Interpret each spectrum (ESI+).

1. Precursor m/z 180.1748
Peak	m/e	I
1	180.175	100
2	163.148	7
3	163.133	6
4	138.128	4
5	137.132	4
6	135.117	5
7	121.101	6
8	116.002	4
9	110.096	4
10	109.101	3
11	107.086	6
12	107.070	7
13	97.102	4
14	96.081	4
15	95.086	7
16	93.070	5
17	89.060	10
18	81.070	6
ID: The ion is C12H22N+. May be an in-source fragment. Confidence 0.98. Retention 449 s.
Peak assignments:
180.175 = precursor
163.148 = C12H19+
138.128 = C9H16N+
137.132 = C10H17+
135.117 = C10H15+
121.101 = C9H13+
110.096 = C7H12N+
109.101 = C8H13+
107.086 = C8H11+
97.102 = C7H13+
96.081 = C6H10N+
95.086 = C7H11+
93.070 = C7H9+
81.070 = C6H9+

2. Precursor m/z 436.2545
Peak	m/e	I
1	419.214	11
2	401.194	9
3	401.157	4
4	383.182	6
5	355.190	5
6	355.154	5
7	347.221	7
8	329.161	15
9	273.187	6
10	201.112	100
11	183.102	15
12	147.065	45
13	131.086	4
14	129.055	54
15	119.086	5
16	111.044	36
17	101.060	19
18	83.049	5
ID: Tentatively (AA-BD)2 linear, O=C(O)CCCCC(=O)OCCCCOC(=O)CCCCC(=O)OCCCCO (C20H34O9, [M+NH4]+). Likely class: Hydroxy acids and derivatives. Confidence 0.60. Retention 450 s.
Candidates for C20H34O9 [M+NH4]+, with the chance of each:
(AA-BD)2 linear, O=C(O)CCCCC(=O)OCCCCOC(=O)CCCCC(=O)OCCCCO (0.60)
other (0.40)
Peak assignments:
201.112 = C10H17O4+
183.102 = C10H15O3+
147.065 = C6H11O4+
131.086 = C10H11+
129.055 = C6H9O3+
119.086 = C9H11+
111.044 = C6H7O2+
101.060 = C5H9O2+
83.049 = C5H7O+

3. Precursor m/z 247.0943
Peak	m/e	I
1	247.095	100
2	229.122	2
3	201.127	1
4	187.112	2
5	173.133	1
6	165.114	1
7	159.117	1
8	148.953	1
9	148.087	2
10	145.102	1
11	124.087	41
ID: Ion formula probably C12H16NaO4+. This scan alone may not settle the call. Retention 454 s.

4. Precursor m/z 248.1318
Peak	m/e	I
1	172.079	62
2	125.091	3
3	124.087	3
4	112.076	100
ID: Formula candidates: C11H22NO3S+ (score 0.73, explains 85%). Top candidate: [M+H]+ of C11H21NO3S. If C11H22NO3S+: fragment formulas: 172.079 C8H14NOS+, 112.076 C6H10NO+. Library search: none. Retention 457 s.

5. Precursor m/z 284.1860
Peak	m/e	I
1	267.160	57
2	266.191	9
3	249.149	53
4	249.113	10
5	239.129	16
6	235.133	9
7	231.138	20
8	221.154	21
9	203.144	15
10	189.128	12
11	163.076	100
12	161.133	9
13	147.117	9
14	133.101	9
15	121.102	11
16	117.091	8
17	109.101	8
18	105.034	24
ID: Likely formula C15H22O4 ([M+NH4]+, ion C15H26NO4+). Confidence 0.95. Retention 460 s.
Peak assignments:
267.160 = C15H23O4+
249.149 = C15H21O3+
239.129 = C13H19O4+
235.133 = C14H19O3+
231.138 = C15H19O2+
221.154 = C14H21O2+
203.144 = C14H19O+
189.128 = C13H17O+
161.133 = C12H17+
147.117 = C11H15+
133.101 = C10H13+
121.102 = C9H13+
117.091 = C6H13O2+
109.101 = C8H13+
105.034 = C7H5O+

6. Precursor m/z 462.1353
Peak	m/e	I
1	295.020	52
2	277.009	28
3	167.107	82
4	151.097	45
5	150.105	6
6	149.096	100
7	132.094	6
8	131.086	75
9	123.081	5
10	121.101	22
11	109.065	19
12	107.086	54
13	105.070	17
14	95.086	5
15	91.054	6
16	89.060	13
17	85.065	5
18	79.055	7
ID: By mass alone: 167.107 C10H15O2+, 151.097 C6H15O4+, 149.096 C10H13O+, 131.086 C10H11+, 123.081 C8H11O+, 121.101 C9H13+, 109.065 C7H9O+, 107.086 C8H11+, 105.070 C8H9+, 95.086 C7H11+, 91.054 C7H7+, 89.060 C4H9O2+, 85.065 C5H9O+, 79.055 C6H7+. No confident formula. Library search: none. Retention 460 s.

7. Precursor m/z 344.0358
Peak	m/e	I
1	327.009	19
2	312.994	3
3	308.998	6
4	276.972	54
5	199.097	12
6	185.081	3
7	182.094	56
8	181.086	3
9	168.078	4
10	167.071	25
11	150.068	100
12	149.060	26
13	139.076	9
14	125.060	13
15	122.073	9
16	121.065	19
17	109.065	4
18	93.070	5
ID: Losses from the precursor: NH3 to 327.009. By mass alone: 139.076 C8H11O2+, 125.060 C7H9O2+, 121.065 C8H9O+, 93.070 C7H9+. Formula candidates: C14H15ClNO5S+ (score 0.44, explains 100%). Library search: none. Retention 465 s.

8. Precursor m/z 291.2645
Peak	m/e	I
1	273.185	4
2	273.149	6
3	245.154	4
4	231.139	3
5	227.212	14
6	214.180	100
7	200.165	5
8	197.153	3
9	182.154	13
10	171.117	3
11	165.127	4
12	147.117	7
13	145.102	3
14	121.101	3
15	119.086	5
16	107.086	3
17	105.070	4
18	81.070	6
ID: By mass alone: 81.070 C6H9+. Formula candidates: C15H35N2O3+ (score 0.24, explains 55%). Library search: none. Retention 467 s.

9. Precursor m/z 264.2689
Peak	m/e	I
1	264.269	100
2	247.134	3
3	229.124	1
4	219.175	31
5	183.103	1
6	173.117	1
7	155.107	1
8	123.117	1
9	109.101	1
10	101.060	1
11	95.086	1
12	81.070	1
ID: Ion formula probably C18H34N+. Another ion of the same compound would help confirm this. Retention 469 s.

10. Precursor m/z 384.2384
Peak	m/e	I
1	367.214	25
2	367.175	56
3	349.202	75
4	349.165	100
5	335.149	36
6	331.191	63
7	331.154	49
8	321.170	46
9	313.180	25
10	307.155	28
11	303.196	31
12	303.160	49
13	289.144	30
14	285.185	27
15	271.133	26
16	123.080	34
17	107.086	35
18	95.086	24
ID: Likely formula C20H30O6 ([M+NH4]+, ion C20H34NO6+). Confidence 0.97. Retention 470 s.
Peak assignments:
349.202 = C20H29O5+
331.191 = C20H27O4+
321.170 = C18H25O5+
313.180 = C20H25O3+
307.155 = C17H23O5+
303.196 = C19H27O3+
303.160 = C18H23O4+
289.144 = C17H21O4+
285.185 = C19H25O2+
271.133 = C17H19O3+
123.080 = C8H11O+
107.086 = C8H11+
95.086 = C7H11+

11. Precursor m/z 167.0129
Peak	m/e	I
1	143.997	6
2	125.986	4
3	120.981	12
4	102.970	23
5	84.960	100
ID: Reads as inorganic or metal-containing ion. Confidence 0.80. Retention 470 s.

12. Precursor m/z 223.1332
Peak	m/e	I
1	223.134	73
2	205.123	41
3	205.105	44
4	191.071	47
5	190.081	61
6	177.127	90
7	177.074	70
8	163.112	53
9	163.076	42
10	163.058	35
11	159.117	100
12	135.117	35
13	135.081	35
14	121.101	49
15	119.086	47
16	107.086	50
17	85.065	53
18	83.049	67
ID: Likely formula C13H18O3 ([M+H]+, ion C13H19O3+). Confidence 0.84. Retention 470 s.
Peak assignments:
223.134 = precursor
205.123 = C13H17O2+
177.127 = C12H17O+
163.112 = C11H15O+
163.076 = C10H11O2+
159.117 = C12H15+
135.117 = C10H15+
135.081 = C9H11O+
121.101 = C9H13+
119.086 = C9H11+
107.086 = C8H11+
85.065 = C5H9O+
83.049 = C5H7O+

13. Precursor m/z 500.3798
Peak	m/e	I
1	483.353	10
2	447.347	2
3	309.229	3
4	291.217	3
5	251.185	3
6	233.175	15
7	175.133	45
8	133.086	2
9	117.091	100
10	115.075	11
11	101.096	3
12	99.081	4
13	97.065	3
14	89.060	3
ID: [M+NH4]+ of C24H50O9, probably PPG (8), CC(O)COC(C)COC(C)COC(C)COC(C)COC(C)COC(C)COC(C)CO. Likely class: Organooxygen compounds. Confidence 0.76. Retention 471 s.
Candidates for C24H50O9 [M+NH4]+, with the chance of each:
PPG (8), CC(O)COC(C)COC(C)COC(C)COC(C)COC(C)COC(C)COC(C)CO (0.76)
OCCCOCCCOCCCOCCCOCCCOCCCOCCCOCCCO (0.05)
CC(O)COC(C)COC(C)COC(C)COCC(C)OCC(C)OCC(C)OCC(C)O (0.04)
other (0.15)
Peak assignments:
483.353 = C24H51O9+
233.175 = C12H25O4+
175.133 = C9H19O3+
117.091 = C6H13O2+
115.075 = C6H11O2+

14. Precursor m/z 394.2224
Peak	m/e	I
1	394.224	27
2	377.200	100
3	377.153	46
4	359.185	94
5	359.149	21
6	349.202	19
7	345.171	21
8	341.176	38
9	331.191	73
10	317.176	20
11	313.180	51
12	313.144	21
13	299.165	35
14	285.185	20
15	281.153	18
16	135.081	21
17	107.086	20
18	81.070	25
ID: Likely formula C21H28O6 ([M+NH4]+, ion C21H32NO6+). Confidence 0.96. Retention 471 s.
Peak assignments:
394.224 = precursor
359.185 = C21H27O5+
349.202 = C20H29O5+
341.176 = C21H25O4+
331.191 = C20H27O4+
317.176 = C19H25O4+
313.180 = C20H25O3+
313.144 = C19H21O4+
299.165 = C19H23O3+
285.185 = C19H25O2+
281.153 = C19H21O2+
135.081 = C9H11O+
107.086 = C8H11+
81.070 = C6H9+

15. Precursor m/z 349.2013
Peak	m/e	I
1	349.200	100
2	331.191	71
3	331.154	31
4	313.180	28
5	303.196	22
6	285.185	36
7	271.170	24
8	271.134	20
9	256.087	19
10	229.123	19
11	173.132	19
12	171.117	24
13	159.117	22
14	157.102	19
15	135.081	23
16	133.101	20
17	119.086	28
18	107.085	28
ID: Likely formula C20H28O5 ([M+H]+, ion C20H29O5+). Confidence 0.87. Retention 472 s.
Peak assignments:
349.200 = precursor
331.191 = C20H27O4+
313.180 = C20H25O3+
303.196 = C19H27O3+
285.185 = C19H25O2+
271.170 = C18H23O2+
271.134 = C17H19O3+
229.123 = C15H17O2+
173.132 = C13H17+
171.117 = C13H15+
159.117 = C12H15+
157.102 = C12H13+
135.081 = C9H11O+
133.101 = C10H13+
119.086 = C9H11+
107.085 = C8H11+

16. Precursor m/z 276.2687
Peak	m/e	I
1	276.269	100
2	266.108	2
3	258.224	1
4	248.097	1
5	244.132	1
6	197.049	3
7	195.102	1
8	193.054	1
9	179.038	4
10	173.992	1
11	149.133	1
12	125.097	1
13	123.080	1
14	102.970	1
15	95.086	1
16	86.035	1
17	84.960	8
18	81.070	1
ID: Ion formula probably C19H34N+. This scan alone may not settle the call. Retention 475 s.

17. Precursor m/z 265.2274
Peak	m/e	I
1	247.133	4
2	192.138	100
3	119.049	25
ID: Ion formula probably C16H29N2O+. This spectrum alone may not be enough to confirm it. Confidence 0.64. Retention 476 s.
Peak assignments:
192.138 = C12H18NO+
119.049 = C8H7O+

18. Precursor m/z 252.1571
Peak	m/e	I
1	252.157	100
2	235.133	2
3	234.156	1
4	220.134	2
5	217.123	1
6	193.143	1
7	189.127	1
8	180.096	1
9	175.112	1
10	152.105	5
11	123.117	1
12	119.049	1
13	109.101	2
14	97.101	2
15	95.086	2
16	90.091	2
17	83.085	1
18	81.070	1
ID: Ion formula probably C12H23NNaO3+. Confidence 0.51. Retention 479 s.
Peak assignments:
252.157 = precursor
175.112 = C12H15O+
152.105 = C7H15NNaO+
123.117 = C9H15+
119.049 = C8H7O+
109.101 = C8H13+
97.101 = C7H13+
95.086 = C7H11+
90.091 = C4H12NO+
83.085 = C6H11+
81.070 = C6H9+

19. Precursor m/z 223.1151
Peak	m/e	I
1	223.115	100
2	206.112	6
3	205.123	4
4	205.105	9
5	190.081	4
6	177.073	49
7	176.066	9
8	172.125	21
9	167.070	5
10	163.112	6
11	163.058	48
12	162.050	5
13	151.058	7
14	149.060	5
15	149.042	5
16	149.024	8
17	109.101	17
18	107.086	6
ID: Likely formula C13H18OS ([M+H]+, ion C13H19OS+). Confidence 0.82. Retention 482 s.
Peak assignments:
223.115 = precursor
206.112 = C13H18S+•
205.105 = C13H17S+
177.073 = C11H13S+
176.066 = C11H12S+•
172.125 = C13H16+•
163.112 = C11H15O+
163.058 = C10H11S+
162.050 = C10H10S+•
151.058 = C9H11S+
149.042 = C9H9S+
109.101 = C8H13+
107.086 = C8H11+

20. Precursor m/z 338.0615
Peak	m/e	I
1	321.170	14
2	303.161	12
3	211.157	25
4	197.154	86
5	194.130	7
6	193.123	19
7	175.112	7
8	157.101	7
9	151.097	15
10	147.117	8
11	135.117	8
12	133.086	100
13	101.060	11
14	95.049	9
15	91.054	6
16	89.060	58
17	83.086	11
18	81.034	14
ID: By mass alone: 135.117 C10H15+, 133.086 C6H13O3+, 101.060 C5H9O2+, 95.049 C6H7O+, 91.054 C7H7+, 89.060 C4H9O2+, 83.086 C6H11+, 81.034 C5H5O+. No confident formula. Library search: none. Retention 487 s.

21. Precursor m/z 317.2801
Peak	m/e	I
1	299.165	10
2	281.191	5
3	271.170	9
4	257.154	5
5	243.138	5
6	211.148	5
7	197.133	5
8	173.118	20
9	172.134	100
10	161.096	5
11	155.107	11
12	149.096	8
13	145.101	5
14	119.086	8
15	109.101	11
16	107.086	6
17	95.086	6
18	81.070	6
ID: Ion formula probably C17H37N2O3+. Another ion of the same compound would help confirm this. Confidence 0.65. Retention 489 s.
Peak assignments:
173.118 = C9H17O3+
172.134 = C9H18NO2+
161.096 = C11H13O+
155.107 = C9H15O2+
149.096 = C10H13O+
145.101 = C11H13+
119.086 = C9H11+
109.101 = C8H13+
107.086 = C8H11+
95.086 = C7H11+
81.070 = C6H9+

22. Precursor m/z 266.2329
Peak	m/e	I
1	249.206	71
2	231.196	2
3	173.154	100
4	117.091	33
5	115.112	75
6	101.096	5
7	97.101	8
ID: [M+NH4]+ of C13H28O4, probably Tri(propylene glycol) butyl ether, CCCCOCC(C)OCC(C)OCC(C)O. Likely class: Organooxygen compounds. Confidence 0.71. Retention 496 s.
Candidates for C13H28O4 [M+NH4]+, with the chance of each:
Tri(propylene glycol) butyl ether, CCCCOCC(C)OCC(C)OCC(C)O (0.71)
3-[3-(3-butoxypropoxy)propoxy]propan-1-ol, CCCCOCCCOCCCOCCCO (0.08)
other (0.21)
Peak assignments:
249.206 = C13H29O4+
173.154 = C10H21O2+ (*C(C)COC(C)COCCCC)
117.091 = C6H13O2+ (*CC(C)OCC(C)O)
115.112 = C7H15O+ (*C(C)COCCCC)
101.096 = C6H13O+
97.101 = C7H13+

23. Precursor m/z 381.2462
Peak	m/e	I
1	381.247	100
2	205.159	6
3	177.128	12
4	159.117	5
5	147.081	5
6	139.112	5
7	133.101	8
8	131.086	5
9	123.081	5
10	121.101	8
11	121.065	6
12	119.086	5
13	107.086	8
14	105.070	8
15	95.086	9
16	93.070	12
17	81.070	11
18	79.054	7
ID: Formula candidates: C22H37O3S+ (score 0.57, explains 100%). If C22H37O3S+: fragments: 205.159 C14H21O+, 177.128 C12H17O+, 159.117 C12H15+, 147.081 C10H11O+, 139.112 C9H15O+, 133.101 C10H13+, 131.086 C10H11+, 123.081 C8H11O+, 121.101 C9H13+, 121.065 C8H9O+, 119.086 C9H11+, 107.086 C8H11+, 105.070 C8H9+, 95.086 C7H11+, 93.070 C7H9+, 81.070 C6H9+, 79.054 C6H7+. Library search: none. Retention 496 s.

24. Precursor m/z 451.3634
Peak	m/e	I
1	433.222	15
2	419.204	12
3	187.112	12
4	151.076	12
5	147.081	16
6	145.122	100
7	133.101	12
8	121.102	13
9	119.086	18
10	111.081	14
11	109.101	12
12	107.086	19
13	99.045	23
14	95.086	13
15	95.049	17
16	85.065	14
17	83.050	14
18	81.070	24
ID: Ion formula probably C24H51O7+. This scan alone may not settle the call. Confidence 0.79. Retention 500 s.
Peak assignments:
187.112 = C13H15O+
151.076 = C9H11O2+
147.081 = C10H11O+
145.122 = C8H17O2+
133.101 = C10H13+
121.102 = C9H13+
119.086 = C9H11+
111.081 = C7H11O+
109.101 = C8H13+
107.086 = C8H11+
99.045 = C5H7O2+
95.086 = C7H11+
95.049 = C6H7O+
85.065 = C5H9O+
83.050 = C5H7O+
81.070 = C6H9+

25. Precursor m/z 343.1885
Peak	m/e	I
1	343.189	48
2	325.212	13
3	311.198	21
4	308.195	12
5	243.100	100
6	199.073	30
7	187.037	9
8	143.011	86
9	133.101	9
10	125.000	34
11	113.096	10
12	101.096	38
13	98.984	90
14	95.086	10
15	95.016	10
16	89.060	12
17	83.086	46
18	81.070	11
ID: Tentatively bis(2-butoxyethyl) 2-hydroxyethyl phosphate, CCCCOCCOP(=O)(OCCO)OCCOCCCC (C14H31O7P, [M+H]+). Likely class: Organic phosphoric acids and derivatives. Confidence 0.60. Retention 501 s.
Candidates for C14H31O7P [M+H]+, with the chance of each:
bis(2-butoxyethyl) 2-hydroxyethyl phosphate, CCCCOCCOP(=O)(OCCO)OCCOCCCC (0.60)
CCCCOCCOCCOP(=O)(O)OCCOCCCC (in silico) (0.05)
other (0.35)
Peak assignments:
343.189 = precursor
243.100 = C8H20O6P+
199.073 = C6H16O5P+
187.037 = C4H12O6P+
143.011 = C2H8O5P+
133.101 = C10H13+
125.000 = C2H6O4P+
113.096 = C7H13O+
101.096 = C6H13O+
98.984 = H4O4P+
95.086 = C7H11+
89.060 = C4H9O2+
83.086 = C6H11+
81.070 = C6H9+

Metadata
Source given for the study: environmental samples
Instrument: Q Exactive
Study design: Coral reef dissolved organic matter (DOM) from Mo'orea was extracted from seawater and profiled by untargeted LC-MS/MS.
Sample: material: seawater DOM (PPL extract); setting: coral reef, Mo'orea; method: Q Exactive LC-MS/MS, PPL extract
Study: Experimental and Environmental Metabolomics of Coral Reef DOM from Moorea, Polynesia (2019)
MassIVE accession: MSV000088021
